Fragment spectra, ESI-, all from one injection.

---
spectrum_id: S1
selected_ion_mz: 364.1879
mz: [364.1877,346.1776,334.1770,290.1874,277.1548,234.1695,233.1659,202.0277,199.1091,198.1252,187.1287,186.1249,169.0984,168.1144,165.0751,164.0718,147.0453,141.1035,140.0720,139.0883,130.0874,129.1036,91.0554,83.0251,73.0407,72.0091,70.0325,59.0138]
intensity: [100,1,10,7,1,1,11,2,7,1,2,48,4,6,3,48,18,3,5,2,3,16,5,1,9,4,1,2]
Tentatively Ser-Leu-Phe, CC(C)CC(NC(=O)C(N)CO)C(=O)NC(Cc1ccccc1)C(=O)O or a related isomer (C18H27N3O5, [M-H]-). Class: Polypeptides. CE 27.5.
Structure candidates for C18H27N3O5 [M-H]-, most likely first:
- Ser-Leu-Phe, CC(C)CC(NC(=O)C(N)CO)C(=O)NC(Cc1ccccc1)C(=O)O (0.26)
- Ser-Ile-Phe, CCC(C)C(NC(=O)C(N)CO)C(=O)NC(Cc1ccccc1)C(=O)O (0.04)
- not listed (0.70)
Peak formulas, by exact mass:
- 364.1877 precursor
- 334.1770 C17H24N3O4- (loss of CH2O)
- 290.1874 C16H24N3O2- (loss of C2H2O3)
- 233.1659 C14H21N2O- (loss of C4H5NO4)
- 199.1091 C9H15N2O3- (loss of C9H11NO2)
- 186.1249 C8H16N3O2- (loss of C10H10O3)
- 169.0984 C8H13N2O2- (loss of C10H13NO3)
- 168.1144 C8H14N3O- (loss of C10H12O4)
- 164.0718 C9H10NO2-
- 147.0453 C9H7O2-
- 141.1035 C7H13N2O-
- 140.0720 C7H10NO2-
- 130.0874 C6H12NO2-
- 129.1036 C6H13N2O-
- 91.0554 C7H7-
- 73.0407 C2H5N2O-
- 72.0091 C2H2NO2-
- 59.0138 C2H3O2-

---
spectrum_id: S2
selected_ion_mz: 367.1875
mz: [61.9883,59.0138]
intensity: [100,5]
By mass alone: 59.0138 C2H3O2-. Ranked ion formulas (unconfirmed): C18H27N2O6-, score 0.63. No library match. CE 27.5.

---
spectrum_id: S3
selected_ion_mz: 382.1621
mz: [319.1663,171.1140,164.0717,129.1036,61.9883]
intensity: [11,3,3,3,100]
Ranked ion formulas (unconfirmed): C17H24N3O7-, score 0.78. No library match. CE 27.5.

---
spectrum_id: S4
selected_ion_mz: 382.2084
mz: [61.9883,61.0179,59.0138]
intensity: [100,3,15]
By mass alone: 59.0138 C2H3O2-. Ranked ion formulas (unconfirmed): C16H32NO9-, score 0.76. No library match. CE 27.5.

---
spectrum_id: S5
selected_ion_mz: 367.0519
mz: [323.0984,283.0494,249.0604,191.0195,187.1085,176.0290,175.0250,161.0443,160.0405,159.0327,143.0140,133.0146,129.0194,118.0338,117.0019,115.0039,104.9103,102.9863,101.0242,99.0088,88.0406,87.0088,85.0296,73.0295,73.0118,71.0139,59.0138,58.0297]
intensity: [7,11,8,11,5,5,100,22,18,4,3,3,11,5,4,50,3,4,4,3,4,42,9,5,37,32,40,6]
Neutral losses: C6H8O6 to 191.0195. By mass alone: 115.0039 C4H3O4-, 87.0088 C3H3O3-, 85.0296 C4H5O2-, 73.0295 C3H5O2-, 71.0139 C3H3O2-, 59.0138 C2H3O2-, 58.0297 C2H4NO-. No confident formula. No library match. CE 27.5.

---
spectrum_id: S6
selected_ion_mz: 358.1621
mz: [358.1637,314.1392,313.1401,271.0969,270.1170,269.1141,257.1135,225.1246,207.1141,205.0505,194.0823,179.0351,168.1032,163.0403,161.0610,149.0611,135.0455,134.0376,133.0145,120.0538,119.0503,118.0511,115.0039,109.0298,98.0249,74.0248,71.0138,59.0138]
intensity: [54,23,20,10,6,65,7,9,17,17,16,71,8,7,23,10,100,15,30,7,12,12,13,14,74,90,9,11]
Tentative composition C15H24N3O7-. CE 27.5.
Peak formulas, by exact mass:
- 358.1637 precursor
- 313.1401 C14H21N2O6- (loss of CH3NO)
- 271.0969 C14H13N3O3-•
- 269.1141 C12H17N2O5- (loss of C3H7NO2)
- 257.1135 C11H17N2O5- (loss of C4H7NO2)
- 225.1246 C11H17N2O3- (loss of C4H7NO4)
- 207.1141 C11H15N2O2- (loss of C4H9NO5)
- 194.0823 C10H12NO3- (loss of C5H12N2O4)
- 179.0351 C9H7O4- (loss of C6H17N3O3)
- 168.1032 C9H14NO2- (loss of C6H10N2O5)
- 163.0403 C9H7O3- (loss of C6H17N3O4)
- 161.0610 C10H9O2- (loss of C5H15N3O5)
- 149.0611 C9H9O2-
- 135.0455 C8H7O2-
- 134.0376 C8H6O2-•
- 133.0145 C4H5O5-
- 119.0503 C8H7O-
- 118.0511 C4H8NO3-
- 115.0039 C4H3O4-
- 109.0298 C6H5O2-
- 98.0249 C4H4NO2-
- 74.0248 C2H4NO2-
- 71.0138 C3H3O2-
- 59.0138 C2H3O2-

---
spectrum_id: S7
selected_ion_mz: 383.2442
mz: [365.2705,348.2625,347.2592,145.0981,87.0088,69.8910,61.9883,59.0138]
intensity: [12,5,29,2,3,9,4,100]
By mass alone: 59.0138 C2H3O2-. Ranked ion formulas (unconfirmed): C21H35O6-, score 0.29. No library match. CE 27.5.

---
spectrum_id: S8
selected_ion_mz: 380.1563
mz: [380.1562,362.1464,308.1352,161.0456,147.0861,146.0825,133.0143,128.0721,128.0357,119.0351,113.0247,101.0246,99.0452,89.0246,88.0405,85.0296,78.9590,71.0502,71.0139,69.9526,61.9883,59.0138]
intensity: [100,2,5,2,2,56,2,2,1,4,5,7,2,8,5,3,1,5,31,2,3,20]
Likely CC(C)(COC1OC(CO)C(O)C(O)C1O)C(O)C(=O)NCCC(=O)O or a close isomer (C15H27NO10, [M-H]-). Class: Fatty Acyls. CE 27.5.
Structure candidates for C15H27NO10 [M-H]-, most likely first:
- CC(C)(COC1OC(CO)C(O)C(O)C1O)C(O)C(=O)NCCC(=O)O (0.70)
- not listed (0.30)
Peak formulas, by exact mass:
- 380.1562 precursor
- 308.1352 C12H22NO8- (loss of C3H4O2)
- 146.0825 C6H12NO3-
- 128.0721 C6H10NO2-
- 119.0351 C4H7O4-
- 113.0247 C5H5O3-
- 101.0246 C4H5O3-
- 89.0246 C3H5O3-
- 88.0405 C3H6NO2-
- 85.0296 C4H5O2-
- 71.0502 C4H7O-
- 71.0139 C3H3O2-
- 59.0138 C2H3O2-

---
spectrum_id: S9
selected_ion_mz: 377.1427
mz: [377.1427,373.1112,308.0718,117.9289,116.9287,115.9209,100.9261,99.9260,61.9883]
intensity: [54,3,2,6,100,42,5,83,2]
Reads as iron adduct ion (FeC16H32NO3Cl-). CE 27.5.

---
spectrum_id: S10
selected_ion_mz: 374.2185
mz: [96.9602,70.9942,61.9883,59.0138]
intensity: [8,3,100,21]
By mass alone: 59.0138 C2H3O2-. Ranked ion formulas (unconfirmed): C18H32NO7-, score 0.70. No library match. CE 27.5.

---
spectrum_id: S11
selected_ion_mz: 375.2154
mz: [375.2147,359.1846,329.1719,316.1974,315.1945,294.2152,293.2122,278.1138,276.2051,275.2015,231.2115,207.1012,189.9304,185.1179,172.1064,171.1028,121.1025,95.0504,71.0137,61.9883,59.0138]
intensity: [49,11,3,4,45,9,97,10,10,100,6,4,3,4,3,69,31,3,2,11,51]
Neutral losses: C2H4O2 to 315.1945. By mass alone: 121.1025 C9H13-, 59.0138 C2H3O2-. No confident formula. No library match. CE 27.5.

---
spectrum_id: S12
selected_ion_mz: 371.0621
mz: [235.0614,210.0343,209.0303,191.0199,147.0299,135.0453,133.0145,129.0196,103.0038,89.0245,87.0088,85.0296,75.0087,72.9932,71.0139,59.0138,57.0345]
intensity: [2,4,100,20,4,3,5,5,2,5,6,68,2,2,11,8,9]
Tentatively 2-O-caffeoylglucaric acid, O=C(C=Cc1ccc(O)c(O)c1)OC(C(=O)O)C(O)C(O)C(O)C(=O)O (C15H16O11, [M-H]-). Class: Organooxygen compounds. CE 27.5.
Structure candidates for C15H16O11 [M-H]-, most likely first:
- 2-O-caffeoylglucaric acid, O=C(C=Cc1ccc(O)c(O)c1)OC(C(=O)O)C(O)C(O)C(O)C(=O)O (0.66)
- O=C(C=Cc1ccc(O)c(O)c1)OC(=O)C(O)C(O)C(O)C(O)C(=O)O (0.07)
- not listed (0.27)
Peak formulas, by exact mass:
- 209.0303 C6H9O8- (loss of C9H6O3)
- 191.0199 C6H7O7- (loss of C9H8O4)
- 147.0299 C5H7O5-
- 133.0145 C4H5O5-
- 129.0196 C5H5O4-
- 89.0245 C3H5O3-
- 87.0088 C3H3O3-
- 85.0296 C4H5O2-
- 71.0139 C3H3O2-
- 59.0138 C2H3O2-
- 57.0345 C3H5O-

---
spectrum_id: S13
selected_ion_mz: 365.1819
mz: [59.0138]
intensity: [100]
The ion is C16H29O9-. CE 27.5.
Peak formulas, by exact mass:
- 59.0138 C2H3O2-

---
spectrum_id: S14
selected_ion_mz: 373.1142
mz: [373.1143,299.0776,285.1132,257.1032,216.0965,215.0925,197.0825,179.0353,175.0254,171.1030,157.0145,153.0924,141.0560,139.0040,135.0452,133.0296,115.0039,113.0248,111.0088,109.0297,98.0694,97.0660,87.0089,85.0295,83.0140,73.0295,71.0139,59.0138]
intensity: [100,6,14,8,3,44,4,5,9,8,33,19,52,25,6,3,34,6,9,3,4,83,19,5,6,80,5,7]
Tentative composition C16H21O10-. CE 27.5.
Peak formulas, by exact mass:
- 373.1143 precursor
- 299.0776 C13H15O8- (loss of C3H6O2)
- 257.1032 C12H17O6- (loss of C4H4O4)
- 215.0925 C10H15O5- (loss of C6H6O5)
- 197.0825 C10H13O4- (loss of C6H8O6)
- 179.0353 C9H7O4- (loss of C7H14O6)
- 175.0254 C6H7O6- (loss of C10H14O4)
- 171.1030 C9H15O3-
- 157.0145 C6H5O5-
- 153.0924 C9H13O2-
- 141.0560 C7H9O3-
- 135.0452 C8H7O2-
- 115.0039 C4H3O4-
- 113.0248 C5H5O3-
- 111.0088 C5H3O3-
- 97.0660 C6H9O-
- 87.0089 C3H3O3-
- 85.0295 C4H5O2-
- 83.0140 C4H3O2-
- 73.0295 C3H5O2-
- 71.0139 C3H3O2-
- 59.0138 C2H3O2-

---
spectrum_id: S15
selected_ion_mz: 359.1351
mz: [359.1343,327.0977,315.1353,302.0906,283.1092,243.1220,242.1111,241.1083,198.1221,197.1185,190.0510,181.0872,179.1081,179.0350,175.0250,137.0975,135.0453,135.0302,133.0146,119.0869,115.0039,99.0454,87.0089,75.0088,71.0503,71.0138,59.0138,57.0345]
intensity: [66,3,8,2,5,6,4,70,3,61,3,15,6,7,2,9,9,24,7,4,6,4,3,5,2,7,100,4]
C16H23O9-; most likely C16H24O9 as [M-H]-. No structure assigned. CE 27.5.
Peak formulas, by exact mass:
- 359.1343 precursor
- 241.1083 C12H17O5- (loss of C4H6O4)
- 197.1185 C11H17O3- (loss of C5H6O6)
- 181.0872 C10H13O3- (loss of C6H10O6)
- 179.1081 C11H15O2- (loss of C5H8O7)
- 179.0350 C9H7O4- (loss of C7H16O5)
- 137.0975 C9H13O-
- 135.0453 C8H7O2-
- 135.0302 C4H7O5-
- 133.0146 C4H5O5-
- 119.0869 C9H11-
- 115.0039 C4H3O4-
- 75.0088 C2H3O3-
- 71.0138 C3H3O2-
- 59.0138 C2H3O2-

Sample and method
Study organism: Carica papaya
Instrument: Q Exactive
Data set: Reference metabolome of Carica papaya, several tissues, redundant spectra removed
